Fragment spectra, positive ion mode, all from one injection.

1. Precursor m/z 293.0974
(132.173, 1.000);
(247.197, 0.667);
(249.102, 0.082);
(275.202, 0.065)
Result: Best ion formula, uncertain: C10H17N2O8+. This ion alone may not settle the call. Some main peaks are unassigned, so the spectrum may be mixed. Retention 5.1 min.

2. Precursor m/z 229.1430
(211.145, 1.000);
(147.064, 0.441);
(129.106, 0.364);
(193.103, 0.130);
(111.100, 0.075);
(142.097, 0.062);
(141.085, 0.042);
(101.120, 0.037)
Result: The ion is C12H21O4+. A better scan would help confirm this. Some main peaks are unassigned, so the spectrum may be mixed. Retention 5.0 min.

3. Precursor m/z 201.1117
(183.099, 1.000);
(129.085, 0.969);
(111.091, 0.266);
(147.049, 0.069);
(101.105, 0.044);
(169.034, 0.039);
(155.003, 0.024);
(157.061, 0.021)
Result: Best ion formula, uncertain: C10H17O4+. A better scan would help confirm this. Some main peaks are unassigned, so the spectrum may be mixed. Retention 5.1 min.

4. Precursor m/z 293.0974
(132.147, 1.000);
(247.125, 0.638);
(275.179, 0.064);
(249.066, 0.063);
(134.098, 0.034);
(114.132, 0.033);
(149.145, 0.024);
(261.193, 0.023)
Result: Best ion formula, uncertain: C10H17N2O8+. This ion alone may not settle the call. Some main peaks are unassigned, so the spectrum may be mixed. Retention 5.0 min.

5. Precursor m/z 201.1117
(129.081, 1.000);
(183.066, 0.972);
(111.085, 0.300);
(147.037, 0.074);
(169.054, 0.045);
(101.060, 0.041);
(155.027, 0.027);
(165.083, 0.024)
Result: Best ion formula, uncertain: C10H17O4+. A better scan would help confirm this. Some main peaks are unassigned, so the spectrum may be mixed. Retention 5.0 min.

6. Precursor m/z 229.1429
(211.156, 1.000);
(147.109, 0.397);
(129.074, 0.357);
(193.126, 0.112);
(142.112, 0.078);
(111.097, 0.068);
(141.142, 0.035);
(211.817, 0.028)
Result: The ion is C12H21O4+. A better scan would help confirm this. Some main peaks are unassigned, so the spectrum may be mixed. Retention 5.0 min.

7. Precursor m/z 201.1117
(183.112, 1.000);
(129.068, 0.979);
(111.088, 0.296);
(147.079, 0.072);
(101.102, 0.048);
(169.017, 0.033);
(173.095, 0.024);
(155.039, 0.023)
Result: Best ion formula, uncertain: C10H17O4+. A better scan would help confirm this. Some main peaks are unassigned, so the spectrum may be mixed. Retention 5.0 min.

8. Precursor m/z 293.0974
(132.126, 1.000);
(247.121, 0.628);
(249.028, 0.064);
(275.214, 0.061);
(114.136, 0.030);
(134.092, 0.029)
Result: Best ion formula, uncertain: C10H17N2O8+. This ion alone may not settle the call. Retention 5.0 min.

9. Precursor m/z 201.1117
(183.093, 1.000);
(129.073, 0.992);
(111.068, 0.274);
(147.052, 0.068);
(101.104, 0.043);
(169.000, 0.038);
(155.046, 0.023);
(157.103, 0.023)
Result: Best ion formula, uncertain: C10H17O4+. A better scan would help confirm this. Some main peaks are unassigned, so the spectrum may be mixed. Retention 5.0 min.

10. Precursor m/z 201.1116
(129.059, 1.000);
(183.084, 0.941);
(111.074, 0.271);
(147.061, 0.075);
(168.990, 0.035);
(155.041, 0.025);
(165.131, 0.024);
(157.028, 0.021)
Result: Best ion formula, uncertain: C10H17O4+. A better scan would help confirm this. Some main peaks are unassigned, so the spectrum may be mixed. Retention 5.0 min.

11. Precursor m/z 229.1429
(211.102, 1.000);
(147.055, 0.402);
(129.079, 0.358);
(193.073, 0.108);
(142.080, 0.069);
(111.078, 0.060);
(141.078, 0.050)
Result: Best ion formula, uncertain: C12H21O4+. A better scan would help confirm this. Some main peaks are unassigned, so the spectrum may be mixed. Retention 5.0 min.

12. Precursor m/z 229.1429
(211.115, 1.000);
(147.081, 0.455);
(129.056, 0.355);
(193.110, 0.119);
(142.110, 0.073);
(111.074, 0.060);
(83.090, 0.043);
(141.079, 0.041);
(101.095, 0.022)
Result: Best ion formula, uncertain: C12H21O4+. A better scan would help confirm this. Some main peaks are unassigned, so the spectrum may be mixed. Retention 5.0 min.

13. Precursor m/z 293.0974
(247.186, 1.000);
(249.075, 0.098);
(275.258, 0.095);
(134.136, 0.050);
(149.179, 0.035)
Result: Best ion formula, uncertain: C10H17N2O8+. This ion alone may not settle the call. Some main peaks are unassigned, so the spectrum may be mixed. Retention 5.0 min.

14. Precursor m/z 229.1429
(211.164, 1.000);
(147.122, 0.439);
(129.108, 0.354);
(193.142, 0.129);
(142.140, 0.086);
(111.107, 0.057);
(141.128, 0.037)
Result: Best ion formula, uncertain: C12H21O4+. A better scan would help confirm this. Some main peaks are unassigned, so the spectrum may be mixed. Retention 5.0 min.

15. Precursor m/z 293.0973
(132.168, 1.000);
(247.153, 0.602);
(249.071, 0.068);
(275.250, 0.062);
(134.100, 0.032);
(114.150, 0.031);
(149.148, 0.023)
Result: Best ion formula, uncertain: C10H17N2O8+. This ion alone may not settle the call. Some main peaks are unassigned, so the spectrum may be mixed. Retention 5.0 min.

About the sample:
Organism or sample type: Homo sapiens
Instrument: LTQ Orbitrap Velos (Thermo Scientific)
Material: maternal plasma
Title: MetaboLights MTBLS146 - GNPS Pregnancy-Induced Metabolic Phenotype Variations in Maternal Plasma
Tags: Homo sapiens
